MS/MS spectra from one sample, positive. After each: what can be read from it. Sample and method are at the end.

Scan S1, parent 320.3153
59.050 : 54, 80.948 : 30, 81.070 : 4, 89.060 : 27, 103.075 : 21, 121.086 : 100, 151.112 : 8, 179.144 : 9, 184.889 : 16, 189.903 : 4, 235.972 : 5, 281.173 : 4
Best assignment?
Likely 1-[2-(2-methoxyethoxy)ethoxy]tridecane, CCCCCCCCCCCCCOCCOCCOC or a close isomer (C18H38O3, [M+NH4]+). Class: Organooxygen compounds. RT = 345 s.
Annotated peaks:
  59.050 C3H7O+
  103.075 C5H11O2+
  121.086 C5H13O3+
Possible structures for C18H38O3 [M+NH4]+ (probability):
  1-[2-(2-methoxyethoxy)ethoxy]tridecane, CCCCCCCCCCCCCOCCOCCOC, p=0.71
  other, p=0.29

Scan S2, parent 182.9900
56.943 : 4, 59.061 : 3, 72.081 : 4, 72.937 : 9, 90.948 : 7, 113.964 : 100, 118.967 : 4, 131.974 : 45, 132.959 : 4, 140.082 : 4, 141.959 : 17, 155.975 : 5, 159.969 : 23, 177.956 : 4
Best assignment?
Reads as inorganic or metal-containing ion. RT = 346 s

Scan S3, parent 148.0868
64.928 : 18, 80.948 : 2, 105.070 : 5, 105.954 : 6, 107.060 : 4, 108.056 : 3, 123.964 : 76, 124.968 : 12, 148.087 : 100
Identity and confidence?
The ion is C8H10N3+. A better scan would help confirm this. RT = 346 s

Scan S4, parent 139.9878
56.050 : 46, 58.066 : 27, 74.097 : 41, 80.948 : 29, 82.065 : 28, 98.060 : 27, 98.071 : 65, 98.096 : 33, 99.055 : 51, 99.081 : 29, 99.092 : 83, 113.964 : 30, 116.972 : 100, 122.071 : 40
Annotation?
Not annotated. RT = 348 s

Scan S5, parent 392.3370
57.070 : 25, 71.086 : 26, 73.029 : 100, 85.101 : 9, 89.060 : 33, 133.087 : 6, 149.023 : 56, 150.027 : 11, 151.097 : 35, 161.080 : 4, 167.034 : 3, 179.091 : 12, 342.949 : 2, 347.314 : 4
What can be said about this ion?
Ion C21H46NO5+, likely [M+NH4]+ of C21H42O5; structure open. RT = 348 s.
Annotated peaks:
  57.070 C4H9+
  71.086 C5H11+
  73.029 C3H5O2+
  85.101 C6H13+
  151.097 C6H15O4+
  179.091 C7H15O5+
Possible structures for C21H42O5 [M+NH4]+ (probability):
  CCCCCCCCCCCCCCOCCOCCOCCOC=O (in silico), p=0.19
  other, p=0.81

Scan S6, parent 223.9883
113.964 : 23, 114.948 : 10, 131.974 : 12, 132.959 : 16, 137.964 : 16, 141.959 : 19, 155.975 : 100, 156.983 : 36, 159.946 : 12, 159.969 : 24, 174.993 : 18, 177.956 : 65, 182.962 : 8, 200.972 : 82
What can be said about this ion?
Reads as inorganic or metal-containing ion. RT = 348 s

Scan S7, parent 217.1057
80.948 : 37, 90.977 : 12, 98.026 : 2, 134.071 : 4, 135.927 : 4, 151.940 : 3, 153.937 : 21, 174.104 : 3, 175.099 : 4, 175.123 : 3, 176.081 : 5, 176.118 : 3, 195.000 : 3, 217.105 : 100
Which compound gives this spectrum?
Reads as inorganic or metal-containing ion. A better scan would help confirm this. RT = 349 s

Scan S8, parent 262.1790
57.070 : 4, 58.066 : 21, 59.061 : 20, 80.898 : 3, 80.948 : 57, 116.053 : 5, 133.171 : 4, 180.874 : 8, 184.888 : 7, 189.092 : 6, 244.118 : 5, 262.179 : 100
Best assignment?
Tentative composition C16H24NO2+. A better scan would help confirm this. RT = 349 s

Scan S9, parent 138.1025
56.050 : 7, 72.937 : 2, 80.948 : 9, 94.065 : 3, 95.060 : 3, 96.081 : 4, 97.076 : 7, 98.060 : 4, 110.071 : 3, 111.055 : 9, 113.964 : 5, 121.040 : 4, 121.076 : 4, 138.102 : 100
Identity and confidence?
Tentative composition C7H12N3+. RT = 350 s.
Annotated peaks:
  56.050 C3H6N+ (C4H6N2 lost)
  94.065 C6H8N+ (CH4N2 lost)
  95.060 C5H7N2+ (C2H5N lost)
  96.081 C6H10N+ (CH2N2 lost)
  97.076 C5H9N2+ (C2H3N lost)
  110.071 C5H8N3+ (C2H4 lost)
  121.076 C7H9N2+ (NH3 lost)
  138.102 precursor

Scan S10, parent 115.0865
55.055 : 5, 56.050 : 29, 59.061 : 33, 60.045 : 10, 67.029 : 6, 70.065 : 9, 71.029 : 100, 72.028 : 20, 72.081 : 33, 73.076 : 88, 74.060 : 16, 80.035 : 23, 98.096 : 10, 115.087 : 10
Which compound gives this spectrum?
Ion C5H11N2O+, likely [M+H]+ of C5H10N2O; structure open. RT = 350 s.
Annotated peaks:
  55.055 C4H7+ (CH4N2O lost)
  56.050 C3H6N+ (C2H5NO lost)
  59.061 C2H7N2+ (C3H4O lost)
  60.045 C2H6NO+ (C3H5N lost)
  67.029 C3H3N2+ (C2H8O lost)
  70.065 C4H8N+ (CH3NO lost)
  72.081 C4H10N+ (HNCO lost)
  73.076 C3H9N2+ (C2H2O lost)
  74.060 C3H8NO+ (C2H3N lost)
  115.087 precursor
Possible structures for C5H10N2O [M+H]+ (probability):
  N-(1-aminopropylidene)acetamide, CCC(N)=NC(C)=O, p=0.06
  N-ethanimidoyl-N-methylacetamide, CC(=N)N(C)C(C)=O, p=0.05
  other, p=0.89

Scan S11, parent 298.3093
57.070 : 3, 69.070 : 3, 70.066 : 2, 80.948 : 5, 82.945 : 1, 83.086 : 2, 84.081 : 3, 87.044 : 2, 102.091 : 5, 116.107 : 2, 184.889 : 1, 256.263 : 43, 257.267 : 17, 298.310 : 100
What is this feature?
Ion C19H40NO+, likely [M+H]+ of C19H39NO; structure open. Class: Fatty Acyls. RT = 351 s.
Annotated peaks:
  57.070 C4H9+
  69.070 C5H9+
  84.081 C5H10N+
  102.091 C5H12NO+
  256.263 C16H34NO+ (C3H6 lost)
  298.310 precursor
Possible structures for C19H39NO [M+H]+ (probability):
  Hexadecanoic acid propylamide, CCCCCCCCCCCCCCCC(=O)NCCC, p=0.15
  Palmitoylisopropylamide, CCCCCCCCCCCCCCCC(=O)NC(C)C, p=0.09
  other, p=0.76

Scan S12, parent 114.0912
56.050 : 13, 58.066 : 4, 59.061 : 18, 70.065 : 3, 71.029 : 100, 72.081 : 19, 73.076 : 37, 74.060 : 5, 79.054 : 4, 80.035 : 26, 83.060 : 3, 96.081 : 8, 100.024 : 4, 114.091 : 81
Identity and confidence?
Tentative composition C6H12NO+. Some main peaks are unassigned, so the spectrum may be mixed. RT = 351 s

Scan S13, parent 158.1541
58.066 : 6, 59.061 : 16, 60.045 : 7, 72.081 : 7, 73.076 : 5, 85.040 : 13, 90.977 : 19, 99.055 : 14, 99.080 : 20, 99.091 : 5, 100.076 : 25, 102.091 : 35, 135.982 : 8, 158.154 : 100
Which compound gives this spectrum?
Ion C9H20NO+, likely [M+H]+ of C9H19NO; structure open. RT = 353 s.
Annotated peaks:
  58.066 C3H8N+
  60.045 C2H6NO+ (C7H14 lost)
  72.081 C4H10N+ (C5H10O lost)
  99.080 C6H11O+ (C3H9N lost)
  100.076 C5H10NO+ (C4H10 lost)
  102.091 C5H12NO+ (C4H8 lost)
  158.154 precursor

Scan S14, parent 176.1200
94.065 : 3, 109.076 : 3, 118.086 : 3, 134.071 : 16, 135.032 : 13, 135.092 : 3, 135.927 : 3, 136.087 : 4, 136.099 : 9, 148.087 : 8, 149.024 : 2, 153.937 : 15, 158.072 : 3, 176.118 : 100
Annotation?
Fragments with one fitting formula: 135.092 C8H11N2+, 134.071 C7H8N3+, 94.065 C6H8N+. RT = 353 s

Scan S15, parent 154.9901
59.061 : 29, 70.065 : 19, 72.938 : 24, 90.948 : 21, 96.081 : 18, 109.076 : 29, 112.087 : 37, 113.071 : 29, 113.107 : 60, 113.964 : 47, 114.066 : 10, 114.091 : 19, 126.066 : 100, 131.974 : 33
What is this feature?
Probably not a sample metabolite as such: iron adduct ion, FeC4H7N2O+. RT = 354 s

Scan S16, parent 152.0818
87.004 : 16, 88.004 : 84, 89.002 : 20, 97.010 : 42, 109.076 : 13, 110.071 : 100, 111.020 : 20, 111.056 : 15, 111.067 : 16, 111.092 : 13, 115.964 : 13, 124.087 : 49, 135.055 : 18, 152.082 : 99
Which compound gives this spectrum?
Tentative composition C7H10N3O+. RT = 355 s.
Annotated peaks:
  109.076 C6H9N2+ (HNCO lost)
  110.071 C5H8N3+ (C2H2O lost)
  111.056 C5H7N2O+ (C2H3N lost)
  124.087 C6H10N3+ (CO lost)
  135.055 C7H7N2O+ (NH3 lost)
  152.082 precursor
Possible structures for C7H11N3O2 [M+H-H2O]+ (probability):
  1-Methyl-L-histidine, Cn1cnc(CC(N)C(=O)O)c1, p=0.21
  3-amino-4-(1H-imidazol-5-yl)butanoic acid, NC(CC(=O)O)Cc1cnc[nH]1, p=0.06
  other, p=0.73

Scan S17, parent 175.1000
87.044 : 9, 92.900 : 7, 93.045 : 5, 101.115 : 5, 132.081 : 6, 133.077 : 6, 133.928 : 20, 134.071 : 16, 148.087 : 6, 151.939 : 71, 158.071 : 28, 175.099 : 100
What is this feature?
Fragments with one fitting formula: 132.081 C9H10N+. RT = 355 s

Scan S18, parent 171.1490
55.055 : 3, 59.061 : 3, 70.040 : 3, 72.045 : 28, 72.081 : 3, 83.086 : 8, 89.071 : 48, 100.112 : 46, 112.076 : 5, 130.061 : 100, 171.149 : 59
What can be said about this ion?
Ion C9H19N2O+, likely [M+H]+ of C9H18N2O; structure open. RT = 356 s.
Annotated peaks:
  72.045 C3H6NO+ (C6H13N lost)
  83.086 C6H11+ (C3H8N2O lost)
  89.071 C3H9N2O+ (C6H10 lost)
  100.112 C6H14N+ (C3H5NO lost)
  112.076 C6H10NO+ (C3H9N lost)
  171.149 precursor

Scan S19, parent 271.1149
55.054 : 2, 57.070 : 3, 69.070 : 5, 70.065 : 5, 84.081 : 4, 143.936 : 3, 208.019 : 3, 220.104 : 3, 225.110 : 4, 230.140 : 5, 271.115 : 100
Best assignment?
Reads as inorganic or metal-containing ion. A better scan would help confirm this. RT = 357 s

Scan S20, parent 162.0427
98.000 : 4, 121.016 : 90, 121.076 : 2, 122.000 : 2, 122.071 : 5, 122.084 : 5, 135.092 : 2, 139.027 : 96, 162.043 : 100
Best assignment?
Probably not a sample metabolite as such: calcium adduct ion, CaC2H10N4O2+. RT = 357 s

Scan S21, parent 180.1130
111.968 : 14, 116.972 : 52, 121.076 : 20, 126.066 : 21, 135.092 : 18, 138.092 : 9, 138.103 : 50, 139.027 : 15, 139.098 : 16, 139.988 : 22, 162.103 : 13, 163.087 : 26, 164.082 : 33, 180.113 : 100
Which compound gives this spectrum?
Tentative composition C9H14N3O+. A better scan would help confirm this. RT = 357 s.
Annotated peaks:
  121.076 C7H9N2+ (C2H5NO lost)
  126.066 C5H8N3O+ (C4H6 lost)
  135.092 C8H11N2+ (CH3NO lost)
  138.092 C8H12NO+ (CH2N2 lost)
  138.103 C7H12N3+ (C2H2O lost)
  162.103 C9H12N3+ (H2O lost)
  163.087 C9H11N2O+ (NH3 lost)
  164.082 C8H10N3O+ (CH4 lost)
  180.113 precursor

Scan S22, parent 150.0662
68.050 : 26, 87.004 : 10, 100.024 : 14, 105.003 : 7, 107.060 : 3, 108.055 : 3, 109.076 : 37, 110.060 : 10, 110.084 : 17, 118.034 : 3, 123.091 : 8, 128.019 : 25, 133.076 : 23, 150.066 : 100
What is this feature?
Tentative composition C7H8N3O+. May be an in-source fragment. RT = 357 s

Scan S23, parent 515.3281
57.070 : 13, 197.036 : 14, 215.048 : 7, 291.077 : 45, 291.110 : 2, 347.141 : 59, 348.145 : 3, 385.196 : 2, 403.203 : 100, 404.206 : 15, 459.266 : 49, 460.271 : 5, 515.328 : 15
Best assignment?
Ion C31H48O4P+, likely [M+H]+ of C31H47O4P; structure open. RT = 357 s.
Annotated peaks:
  57.070 C4H9+
  197.036 C9H10O3P+
  215.048 C9H12O4P+
  291.077 C15H16O4P+
  347.141 C19H24O4P+
  403.203 C23H32O4P+
  459.266 C27H40O4P+ (C4H8 lost)
  515.328 precursor

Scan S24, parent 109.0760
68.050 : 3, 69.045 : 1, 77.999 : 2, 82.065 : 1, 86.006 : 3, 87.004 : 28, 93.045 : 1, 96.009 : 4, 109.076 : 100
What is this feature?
Ion C6H9N2+, likely [M+H]+ of C6H8N2; structure open. RT = 358 s

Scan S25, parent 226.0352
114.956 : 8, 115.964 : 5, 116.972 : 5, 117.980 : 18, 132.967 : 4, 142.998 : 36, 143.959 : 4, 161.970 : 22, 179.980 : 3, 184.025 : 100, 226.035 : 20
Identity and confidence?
Reads as inorganic or metal-containing ion. A better scan would help confirm this. RT = 359 s

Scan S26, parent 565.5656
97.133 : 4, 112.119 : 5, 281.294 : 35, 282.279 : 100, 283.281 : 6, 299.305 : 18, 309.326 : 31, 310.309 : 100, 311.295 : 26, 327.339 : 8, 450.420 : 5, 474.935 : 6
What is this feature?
Likely N-[2-(hexadecanoylamino)ethyl]octadecanamide, CCCCCCCCCCCCCCCCCC(=O)NCCNC(=O)CCCCCCCCCCCCCCC or a close isomer (C36H72N2O2, [M+H]+). Class: Fatty Acyls. RT = 359 s.
Annotated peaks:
  281.294 C18H37N2+
  282.279 C18H36NO+
  299.305 C18H39N2O+
  309.326 C20H41N2+
  310.309 C20H40NO+
  311.295 C20H39O2+
  327.339 C20H43N2O+
Possible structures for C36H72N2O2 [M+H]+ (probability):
  N-[2-(hexadecanoylamino)ethyl]octadecanamide, CCCCCCCCCCCCCCCCCC(=O)NCCNC(=O)CCCCCCCCCCCCCCC, p=0.73
  other, p=0.27

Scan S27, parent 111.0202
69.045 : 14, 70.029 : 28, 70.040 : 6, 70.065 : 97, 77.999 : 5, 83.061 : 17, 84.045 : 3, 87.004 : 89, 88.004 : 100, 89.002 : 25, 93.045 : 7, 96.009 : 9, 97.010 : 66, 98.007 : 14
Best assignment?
No annotation. RT = 360 s

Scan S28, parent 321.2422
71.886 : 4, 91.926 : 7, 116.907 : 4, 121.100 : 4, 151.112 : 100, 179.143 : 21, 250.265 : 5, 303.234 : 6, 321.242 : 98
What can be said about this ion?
Ion C20H33O3+, likely [M+H]+ of C20H32O3; structure open. RT = 363 s.
Annotated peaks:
  151.112 C10H15O+
  179.143 C12H19O+
  321.242 precursor
Possible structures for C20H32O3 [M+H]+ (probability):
  11-(3,4-dimethyl-5-propylfuran-2-yl)undec-10-enoic acid, CCCc1oc(C=CCCCCCCCCC(=O)O)c(C)c1C, p=0.40
  other, p=0.60

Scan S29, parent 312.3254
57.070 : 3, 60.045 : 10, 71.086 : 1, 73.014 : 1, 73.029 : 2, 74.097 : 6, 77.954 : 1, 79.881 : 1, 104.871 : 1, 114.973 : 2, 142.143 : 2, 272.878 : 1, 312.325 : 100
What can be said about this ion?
Ion C20H42NO+, likely [M+H]+ of C20H41NO; structure open. A better scan would help confirm this. RT = 364 s.
Annotated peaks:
  57.070 C4H9+
  60.045 C2H6NO+
  71.086 C5H11+
  74.097 C4H12N+
  312.325 precursor
Possible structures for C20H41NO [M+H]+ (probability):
  4-hexadecylmorpholine, CCCCCCCCCCCCCCCCN1CCOCC1, p=0.15
  other, p=0.85

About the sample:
Source given for the study: environmental samples
MS platform: Q Exactive
Preparation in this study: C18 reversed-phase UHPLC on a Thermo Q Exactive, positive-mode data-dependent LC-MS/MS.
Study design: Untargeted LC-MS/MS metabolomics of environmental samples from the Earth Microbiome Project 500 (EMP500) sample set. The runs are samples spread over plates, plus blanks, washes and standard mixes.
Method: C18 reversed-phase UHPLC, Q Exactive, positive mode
Data set: EMP 500 Metabolomics
Tags: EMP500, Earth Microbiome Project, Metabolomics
